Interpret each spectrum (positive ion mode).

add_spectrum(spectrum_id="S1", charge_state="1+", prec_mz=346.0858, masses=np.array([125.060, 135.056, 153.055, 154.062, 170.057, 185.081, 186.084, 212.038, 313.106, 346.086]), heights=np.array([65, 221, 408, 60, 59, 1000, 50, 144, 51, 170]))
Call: Likely formula C16H15N3O4S ([M+H]+, ion C16H16N3O4S+). Retention 2.1 min.

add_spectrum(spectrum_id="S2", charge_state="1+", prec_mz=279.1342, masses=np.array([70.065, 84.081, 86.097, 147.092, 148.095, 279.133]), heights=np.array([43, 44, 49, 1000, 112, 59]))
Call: [M+H]+ of C14H18N2O4, probably alpha-ribazole, Cc1cc2ncn(C3OC(CO)C(O)C3O)c2cc1C. Likely class: Nucleoside and nucleotide analogues. Estimated probability 0.79. Retention 2.1 min.
Peak formulas, by exact mass: 70.065 C4H8N+ | 84.081 C5H10N+ (loss of C9H9NO4) | 86.097 C5H12N+ (loss of C9H7NO4) | 147.092 C9H11N2+ (piece *n1cnc2cc(C)c(C)cc21) | 279.133 C14H19N2O4+ precursor
Structure candidates for C14H18N2O4 [M+H]+, most likely first: alpha-ribazole, Cc1cc2ncn(C3OC(CO)C(O)C3O)c2cc1C (0.79) | other (0.21)

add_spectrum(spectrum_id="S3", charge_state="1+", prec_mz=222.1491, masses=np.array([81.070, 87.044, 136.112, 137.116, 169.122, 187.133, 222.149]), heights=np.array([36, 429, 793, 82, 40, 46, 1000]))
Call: Best ion formula, uncertain: C13H20NO2+. Estimated probability 0.72. Retention 2.1 min.
Peak formulas, by exact mass: 81.070 C6H9+ (loss of C7H11NO2) | 87.044 C4H7O2+ (loss of C9H13N) | 136.112 C9H14N+ (loss of C4H6O2) | 169.122 C10H17O2+ (loss of C3H3N) | 222.149 C13H20NO2+ precursor

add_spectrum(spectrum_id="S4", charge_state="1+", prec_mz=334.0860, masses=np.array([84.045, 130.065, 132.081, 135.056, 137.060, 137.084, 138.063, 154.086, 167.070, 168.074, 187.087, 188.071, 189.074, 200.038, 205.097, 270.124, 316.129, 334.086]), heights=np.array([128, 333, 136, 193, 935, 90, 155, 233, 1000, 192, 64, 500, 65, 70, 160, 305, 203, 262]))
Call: Formula candidates: C15H16N3O4S+ 0.82. The first would be C15H15N3O4S as [M+H]+. If C15H16N3O4S+: peaks explained: 270.124 C15H16N3O2+, 205.097 C11H13N2O2+, 200.038 C8H10NO3S+, 188.071 C11H10NO2+, 187.087 C11H11N2O+, 167.070 C9H11O3+, 154.086 C8H12NO2+, 137.060 C8H9O2+, 135.056 C7H7N2O+, 132.081 C9H10N+, 130.065 C9H8N+, 84.045 C4H6NO+. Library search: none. Retention 2.1 min.

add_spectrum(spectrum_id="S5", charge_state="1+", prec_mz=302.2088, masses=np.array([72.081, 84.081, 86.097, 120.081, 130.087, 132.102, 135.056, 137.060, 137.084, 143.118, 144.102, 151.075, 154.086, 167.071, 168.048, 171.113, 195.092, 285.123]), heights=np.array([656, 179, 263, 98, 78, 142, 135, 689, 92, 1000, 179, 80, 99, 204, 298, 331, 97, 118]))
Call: Likely formula C14H27N3O4 ([M+H]+, ion C14H28N3O4+). Estimated probability 0.88. Retention 2.1 min.
Peak formulas, by exact mass: 72.081 C4H10N+ | 84.081 C5H10N+ | 86.097 C5H12N+ | 120.081 C8H10N+ (loss of C6H18N2O4) | 130.087 C6H12NO2+ (loss of C8H16N2O2) | 132.102 C6H14NO2+ (loss of C8H14N2O2) | 135.056 C7H7N2O+ (loss of C7H21NO3) | 137.060 C8H9O2+ (loss of C6H19N3O2) | 143.118 C7H15N2O+ (loss of C7H13NO3) | 144.102 C7H14NO2+ (loss of C7H14N2O2) | 151.075 C9H11O2+ (loss of C5H17N3O2) | 154.086 C8H12NO2+ (loss of C6H16N2O2) | 171.113 C8H15N2O2+ (loss of C6H13NO2)
Structure candidates for C14H27N3O4 [M+H]+, most likely first: Ala-Val-Leu, CC(C)CC(NC(=O)C(NC(=O)C(C)N)C(C)C)C(=O)O (0.18) | Ala-Val-Ile, CCC(C)C(NC(=O)C(NC(=O)C(C)N)C(C)C)C(=O)O (0.09) | other (0.73)

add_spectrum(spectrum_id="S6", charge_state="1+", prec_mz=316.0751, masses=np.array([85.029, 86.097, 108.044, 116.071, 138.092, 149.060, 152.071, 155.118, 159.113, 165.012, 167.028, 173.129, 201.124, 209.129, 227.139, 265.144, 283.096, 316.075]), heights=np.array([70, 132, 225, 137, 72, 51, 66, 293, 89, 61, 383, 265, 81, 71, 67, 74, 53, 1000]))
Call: Best ion formula, uncertain: C15H14N3O3S+. Retention 2.2 min.

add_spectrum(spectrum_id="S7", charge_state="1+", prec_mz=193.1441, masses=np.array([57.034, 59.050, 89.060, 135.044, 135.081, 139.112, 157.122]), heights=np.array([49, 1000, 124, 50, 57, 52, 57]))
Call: Likely formula C9H20O4 ([M+H]+, ion C9H21O4+). Estimated probability 0.82. Retention 2.2 min.
Peak formulas, by exact mass: 57.034 C3H5O+ (loss of C6H16O3) | 59.050 C3H7O+ (loss of C6H14O3) | 89.060 C4H9O2+ (loss of C5H12O2) | 139.112 C9H15O+ (loss of 3 H2O) | 157.122 C9H17O2+ (loss of 2 H2O)

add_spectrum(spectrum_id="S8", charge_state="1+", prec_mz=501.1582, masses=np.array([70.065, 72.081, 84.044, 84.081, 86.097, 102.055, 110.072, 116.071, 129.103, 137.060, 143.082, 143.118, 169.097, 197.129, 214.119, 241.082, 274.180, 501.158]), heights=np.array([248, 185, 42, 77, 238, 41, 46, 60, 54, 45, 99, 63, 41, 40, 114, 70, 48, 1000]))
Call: Fragments with one fitting formula: 169.097 C8H13N2O2+, 143.118 C7H15N2O+, 143.082 C6H11N2O2+, 137.060 C8H9O2+, 129.103 C6H13N2O+, 116.071 C5H10NO2+, 110.072 C5H8N3+, 102.055 C4H8NO2+, 86.097 C5H12N+, 84.081 C5H10N+, 84.044 C4H6NO+, 72.081 C4H10N+, 70.065 C4H8N+. Commonly read as 110.072 (histidine immonium), 86.097 (leucine or isoleucine immonium), 84.081 (lysine or pipecolate immonium), though other structures fit. No formula scored well. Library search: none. Retention 2.2 min.

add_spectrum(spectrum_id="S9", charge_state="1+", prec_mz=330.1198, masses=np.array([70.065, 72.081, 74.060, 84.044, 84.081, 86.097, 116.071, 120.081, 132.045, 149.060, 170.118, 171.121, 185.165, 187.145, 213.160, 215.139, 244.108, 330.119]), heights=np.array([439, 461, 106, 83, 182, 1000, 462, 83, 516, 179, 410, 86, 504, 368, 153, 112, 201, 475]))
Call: Fragments with one fitting formula: 170.118 C9H16NO2+, 120.081 C8H10N+, 116.071 C5H10NO2+, 86.097 C5H12N+, 84.081 C5H10N+, 84.044 C4H6NO+, 74.060 C3H8NO+, 72.081 C4H10N+, 70.065 C4H8N+. Commonly read as 86.097 (leucine or isoleucine immonium), 84.081 (lysine or pipecolate immonium), 70.065 (proline immonium), though other structures fit. No formula scored well. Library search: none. Retention 2.3 min.

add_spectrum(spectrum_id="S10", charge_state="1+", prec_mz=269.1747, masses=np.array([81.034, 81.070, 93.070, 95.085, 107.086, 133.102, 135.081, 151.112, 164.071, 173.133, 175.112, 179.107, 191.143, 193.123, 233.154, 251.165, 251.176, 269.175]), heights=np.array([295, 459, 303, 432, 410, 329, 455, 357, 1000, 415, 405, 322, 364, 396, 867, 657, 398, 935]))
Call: Neutral losses: H2O to 251.165, 2 H2O to 233.154. Fragments with one fitting formula: 151.112 C10H15O+, 135.081 C9H11O+, 133.102 C10H13+, 107.086 C8H11+, 95.085 C7H11+, 93.070 C7H9+, 81.070 C6H9+, 81.034 C5H5O+. No formula scored well. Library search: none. Retention 2.3 min.

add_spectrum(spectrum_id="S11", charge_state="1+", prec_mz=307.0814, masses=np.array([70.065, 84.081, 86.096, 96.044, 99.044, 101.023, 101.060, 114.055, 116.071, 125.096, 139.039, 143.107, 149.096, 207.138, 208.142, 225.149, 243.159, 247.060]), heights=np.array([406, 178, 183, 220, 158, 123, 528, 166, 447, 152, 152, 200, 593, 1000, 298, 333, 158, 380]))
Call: Neutral losses: C2H4O2 to 247.060. Fragments with one fitting formula: 149.096 C10H13O+, 139.039 C7H7O3+, 116.071 C5H10NO2+, 114.055 C5H8NO2+, 101.060 C5H9O2+, 101.023 C4H5O3+, 99.044 C5H7O2+, 96.044 C5H6NO+, 86.096 C5H12N+, 84.081 C5H10N+, 70.065 C4H8N+. Commonly read as 86.096 (leucine or isoleucine immonium), 84.081 (lysine or pipecolate immonium), 70.065 (proline immonium), though other structures fit. No formula scored well. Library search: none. Retention 2.4 min.

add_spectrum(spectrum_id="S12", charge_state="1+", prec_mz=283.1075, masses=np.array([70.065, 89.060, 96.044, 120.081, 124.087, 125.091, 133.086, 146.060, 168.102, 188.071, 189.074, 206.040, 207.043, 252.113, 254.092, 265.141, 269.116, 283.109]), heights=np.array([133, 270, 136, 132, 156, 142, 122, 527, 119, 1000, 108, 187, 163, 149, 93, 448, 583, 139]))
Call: Best ion formula, uncertain: C16H15N2O3+. Estimated probability 0.57. Retention 2.4 min.
Peak formulas, by exact mass: 70.065 C4H8N+ | 96.044 C5H6NO+ (loss of C11H9NO2) | 120.081 C8H10N+ (loss of C8H5NO3) | 146.060 C9H8NO+ (loss of C7H7NO2) | 188.071 C11H10NO2+ (loss of C5H5NO) | 283.109 C16H15N2O3+ precursor

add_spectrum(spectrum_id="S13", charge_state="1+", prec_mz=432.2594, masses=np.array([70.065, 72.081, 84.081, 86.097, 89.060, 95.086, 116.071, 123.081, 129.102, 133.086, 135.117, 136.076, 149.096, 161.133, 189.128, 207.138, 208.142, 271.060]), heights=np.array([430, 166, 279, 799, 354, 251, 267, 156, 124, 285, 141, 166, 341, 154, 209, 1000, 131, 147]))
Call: Best ion formula, uncertain: C21H38NO8+. Estimated probability 0.81. Retention 2.4 min.
Peak formulas, by exact mass: 89.060 C4H9O2+ | 95.086 C7H11+ | 123.081 C8H11O+ | 133.086 C6H13O3+ | 135.117 C10H15+ | 149.096 C10H13O+ | 161.133 C12H17+ | 189.128 C13H17O+ | 207.138 C13H19O2+

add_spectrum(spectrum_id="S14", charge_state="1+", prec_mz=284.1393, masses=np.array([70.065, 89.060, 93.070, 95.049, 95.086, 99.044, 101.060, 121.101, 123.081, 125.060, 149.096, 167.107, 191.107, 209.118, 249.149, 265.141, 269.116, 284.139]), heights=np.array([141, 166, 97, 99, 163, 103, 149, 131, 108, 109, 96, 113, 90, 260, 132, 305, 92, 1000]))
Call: Fragments with one fitting formula: 167.107 C10H15O2+, 149.096 C10H13O+, 125.060 C7H9O2+, 123.081 C8H11O+, 121.101 C9H13+, 101.060 C5H9O2+, 99.044 C5H7O2+, 95.086 C7H11+, 95.049 C6H7O+, 93.070 C7H9+, 89.060 C4H9O2+, 70.065 C4H8N+. Commonly read as 89.060 (polyethylene glycol unit), 70.065 (proline immonium), though other structures fit. No formula scored well. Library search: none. Retention 2.4 min.

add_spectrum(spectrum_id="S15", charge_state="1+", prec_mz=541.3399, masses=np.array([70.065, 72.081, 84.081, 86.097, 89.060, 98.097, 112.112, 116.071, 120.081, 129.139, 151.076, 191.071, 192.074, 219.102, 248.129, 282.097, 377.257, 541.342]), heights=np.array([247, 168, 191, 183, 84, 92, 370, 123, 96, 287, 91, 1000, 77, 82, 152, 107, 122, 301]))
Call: Likely formula C30H44N4O5 ([M+H]+, ion C30H45N4O5+). Estimated probability 0.72. Retention 2.4 min.
Peak formulas, by exact mass: 70.065 C4H8N+ | 72.081 C4H10N+ | 84.081 C5H10N+ | 86.097 C5H12N+ | 98.097 C6H12N+ | 112.112 C7H14N+ | 116.071 C5H10NO2+ | 120.081 C8H10N+ | 129.139 C7H17N2+ | 151.076 C9H11O2+ | 191.071 C11H11O3+ | 219.102 C13H15O3+ | 248.129 C14H18NO3+ | 377.257 C22H35NO4+• | 541.342 C30H45N4O5+ precursor

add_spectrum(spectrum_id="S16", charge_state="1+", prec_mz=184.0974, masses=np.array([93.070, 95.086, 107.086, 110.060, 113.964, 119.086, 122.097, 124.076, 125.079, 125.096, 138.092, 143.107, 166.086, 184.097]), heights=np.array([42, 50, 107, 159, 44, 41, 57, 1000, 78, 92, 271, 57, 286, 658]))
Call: Likely formula C9H13NO3 ([M+H]+, ion C9H14NO3+). Estimated probability 0.89. Retention 2.4 min.
Peak formulas, by exact mass: 93.070 C7H9+ (loss of C2H5NO3) | 95.086 C7H11+ (loss of C2H3NO3) | 107.086 C8H11+ (loss of CH3NO3) | 110.060 C6H8NO+ (loss of C3H6O2) | 122.097 C8H12N+ (loss of CH2O3) | 124.076 C7H10NO+ (loss of C2H4O2) | 125.096 C8H13O+ (loss of CHNO2) | 138.092 C8H12NO+ (loss of CH2O2) | 166.086 C9H12NO2+ (loss of H2O) | 184.097 C9H14NO3+ precursor
Structure candidates for C9H13NO3 [M+H]+, most likely first: CC1(C)OC(=O)C2C(=O)NCCC21 (0.07) | O=C(O)CC12CCCN1C(=O)CC2 (in silico) (0.04) | other (0.89)

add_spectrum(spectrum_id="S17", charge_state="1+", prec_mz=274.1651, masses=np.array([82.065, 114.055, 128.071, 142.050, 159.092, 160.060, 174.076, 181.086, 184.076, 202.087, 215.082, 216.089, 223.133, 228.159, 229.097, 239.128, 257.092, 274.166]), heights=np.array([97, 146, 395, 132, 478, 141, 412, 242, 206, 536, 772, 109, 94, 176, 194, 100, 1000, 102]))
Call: Best ion formula, uncertain: C13H24NO5+. This scan alone may not settle the call. Much of the strong signal is not assigned to this ion. Retention 2.5 min.

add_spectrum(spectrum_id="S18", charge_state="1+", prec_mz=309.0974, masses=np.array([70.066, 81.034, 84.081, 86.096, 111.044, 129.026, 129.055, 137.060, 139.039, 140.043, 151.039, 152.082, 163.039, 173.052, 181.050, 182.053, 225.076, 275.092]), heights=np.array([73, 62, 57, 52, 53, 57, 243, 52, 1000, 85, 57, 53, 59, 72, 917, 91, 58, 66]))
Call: Best ion formula, uncertain: C15H17O7+. Estimated probability 0.88. Retention 2.5 min.
Peak formulas, by exact mass: 81.034 C5H5O+ | 111.044 C6H7O2+ (loss of C9H10O5) | 129.055 C6H9O3+ (loss of C9H8O4) | 137.060 C8H9O2+ (loss of C7H8O5) | 139.039 C7H7O3+ (loss of C8H10O4) | 151.039 C8H7O3+ (loss of C7H10O4) | 163.039 C9H7O3+ (loss of C6H10O4) | 181.050 C9H9O4+ (loss of C6H8O3) | 225.076 C11H13O5+ (loss of C4H4O2)

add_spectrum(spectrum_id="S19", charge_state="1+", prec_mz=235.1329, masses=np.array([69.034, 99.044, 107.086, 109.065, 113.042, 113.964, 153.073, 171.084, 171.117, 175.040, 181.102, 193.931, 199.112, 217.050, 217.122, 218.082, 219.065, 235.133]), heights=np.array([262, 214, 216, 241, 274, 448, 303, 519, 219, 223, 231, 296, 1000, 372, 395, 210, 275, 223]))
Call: Neutral losses: H2O to 217.122, 2 H2O to 199.112, 3 H2O to 181.102, CH2O2 + H2O to 171.117. Fragments with one fitting formula: 171.117 C13H15+, 109.065 C7H9O+, 107.086 C8H11+, 99.044 C5H7O2+, 69.034 C4H5O+. No formula scored well. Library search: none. Retention 2.5 min.

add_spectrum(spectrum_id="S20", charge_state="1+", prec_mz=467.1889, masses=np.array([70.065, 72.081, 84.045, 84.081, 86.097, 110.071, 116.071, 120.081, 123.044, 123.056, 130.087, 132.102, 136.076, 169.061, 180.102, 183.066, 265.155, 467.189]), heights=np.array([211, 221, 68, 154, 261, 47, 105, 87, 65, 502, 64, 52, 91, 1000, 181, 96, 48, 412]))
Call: Fragments with one fitting formula: 169.061 C7H9N2O3+, 136.076 C8H10NO+, 132.102 C6H14NO2+, 130.087 C6H12NO2+, 123.056 C6H7N2O+, 123.044 C7H7O2+, 120.081 C8H10N+, 116.071 C5H10NO2+, 86.097 C5H12N+, 84.081 C5H10N+, 84.045 C4H6NO+, 72.081 C4H10N+, 70.065 C4H8N+. Commonly read as 84.081 (lysine or pipecolate immonium), 70.065 (proline immonium), though other structures fit. Formula candidates: C19H27N6O8+ 0.45. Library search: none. Retention 2.5 min.

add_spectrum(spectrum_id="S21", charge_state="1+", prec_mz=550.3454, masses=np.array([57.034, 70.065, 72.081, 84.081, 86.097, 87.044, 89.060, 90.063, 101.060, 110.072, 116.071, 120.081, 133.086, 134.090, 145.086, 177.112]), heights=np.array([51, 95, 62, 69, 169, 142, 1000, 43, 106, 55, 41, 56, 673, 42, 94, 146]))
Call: Best ion formula, uncertain: C23H52NO13+. Estimated probability 0.68. Retention 2.6 min.
Peak formulas, by exact mass: 57.034 C3H5O+ | 87.044 C4H7O2+ | 89.060 C4H9O2+ | 101.060 C5H9O2+ | 133.086 C6H13O3+ | 145.086 C7H13O3+ | 177.112 C8H17O4+
Structure candidates for C23H48O13 [M+NH4]+, most likely first: OCCOCCOCCOCCOCCOCC(O)COCCOCCOCCOCCOCCO (in silico) (0.05) | OCCOCCOCCOCCOCCOCCOCCOCCOCCOCCOCC(O)CO (in silico) (0.04) | OCCOCCOCCOCCOCCOCCOCC(O)COCCOCCOCCOCCO (in silico) (0.03) | other (0.88)

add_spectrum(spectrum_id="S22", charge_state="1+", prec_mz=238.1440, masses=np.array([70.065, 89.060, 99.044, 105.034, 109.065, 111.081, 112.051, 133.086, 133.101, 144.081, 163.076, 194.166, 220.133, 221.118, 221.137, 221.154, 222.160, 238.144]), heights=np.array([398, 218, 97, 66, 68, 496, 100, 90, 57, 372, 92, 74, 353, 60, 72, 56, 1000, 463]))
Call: Composition C13H20NO3+; not identified further. Estimated probability 0.98. Retention 2.6 min.
Peak formulas, by exact mass: 70.065 C4H8N+ (loss of C9H12O3) | 99.044 C5H7O2+ (loss of C8H13NO) | 105.034 C7H5O+ (loss of C6H15NO2) | 109.065 C7H9O+ (loss of C6H11NO2) | 111.081 C7H11O+ (loss of C6H9NO2) | 133.101 C10H13+ (loss of C3H7NO3) | 144.081 C10H10N+ (loss of C3H10O3) | 163.076 C10H11O2+ (loss of C3H9NO) | 220.133 C13H18NO2+ (loss of H2O) | 221.118 C13H17O3+ (loss of NH3) | 238.144 C13H20NO3+ precursor

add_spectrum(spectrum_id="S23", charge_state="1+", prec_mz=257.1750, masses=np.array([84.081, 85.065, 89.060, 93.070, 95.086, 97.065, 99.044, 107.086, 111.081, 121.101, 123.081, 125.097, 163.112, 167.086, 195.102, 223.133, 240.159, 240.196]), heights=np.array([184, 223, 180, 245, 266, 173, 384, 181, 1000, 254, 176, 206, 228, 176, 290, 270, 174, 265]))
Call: Fragments with one fitting formula: 125.097 C8H13O+, 123.081 C8H11O+, 121.101 C9H13+, 111.081 C7H11O+, 107.086 C8H11+, 99.044 C5H7O2+, 97.065 C6H9O+, 95.086 C7H11+, 93.070 C7H9+, 89.060 C4H9O2+, 85.065 C5H9O+, 84.081 C5H10N+. Commonly read as 89.060 (polyethylene glycol unit), 84.081 (lysine or pipecolate immonium), though other structures fit. No formula scored well. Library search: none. Retention 2.6 min.

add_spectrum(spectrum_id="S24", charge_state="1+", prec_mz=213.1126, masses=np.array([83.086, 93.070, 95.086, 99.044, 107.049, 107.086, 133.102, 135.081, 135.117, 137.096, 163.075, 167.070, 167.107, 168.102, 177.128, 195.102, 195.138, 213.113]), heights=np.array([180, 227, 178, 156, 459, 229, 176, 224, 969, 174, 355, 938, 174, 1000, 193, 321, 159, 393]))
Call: Likely formula C11H16O4 ([M+H]+, ion C11H17O4+). Estimated probability 0.89. Retention 2.6 min.
Peak formulas, by exact mass: 83.086 C6H11+ (loss of C5H6O4) | 93.070 C7H9+ (loss of C4H8O4) | 95.086 C7H11+ (loss of C4H6O4) | 99.044 C5H7O2+ (loss of C6H10O2) | 107.049 C7H7O+ (loss of C4H10O3) | 107.086 C8H11+ (loss of C3H6O4) | 133.102 C10H13+ (loss of CH4O4) | 135.081 C9H11O+ (loss of C2H6O3) | 135.117 C10H15+ (loss of CH2O4) | 137.096 C9H13O+ (loss of C2H4O3) | 163.075 C10H11O2+ (loss of CH6O2) | 167.070 C9H11O3+ (loss of C2H6O) | 167.107 C10H15O2+ (loss of CH2O2) | 195.102 C11H15O3+ (loss of H2O) | 213.113 C11H17O4+ precursor
Structure candidates for C11H16O4 [M+H]+, most likely first: 4-(3-hydroxypropyl)-2,6-dimethoxyphenol, COc1cc(CCCO)cc(OC)c1O (0.15) | other (0.85)

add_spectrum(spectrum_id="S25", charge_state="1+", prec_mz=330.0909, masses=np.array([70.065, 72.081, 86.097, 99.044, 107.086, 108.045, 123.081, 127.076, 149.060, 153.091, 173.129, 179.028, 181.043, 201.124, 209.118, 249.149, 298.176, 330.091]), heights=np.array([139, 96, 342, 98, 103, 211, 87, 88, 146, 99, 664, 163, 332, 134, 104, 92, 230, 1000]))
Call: Best ion formula, uncertain: C16H16N3O3S+. This ion alone may not settle the call. Retention 2.6 min.

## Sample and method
Organism: Homo sapiens
Acquired on: Q Exactive
Study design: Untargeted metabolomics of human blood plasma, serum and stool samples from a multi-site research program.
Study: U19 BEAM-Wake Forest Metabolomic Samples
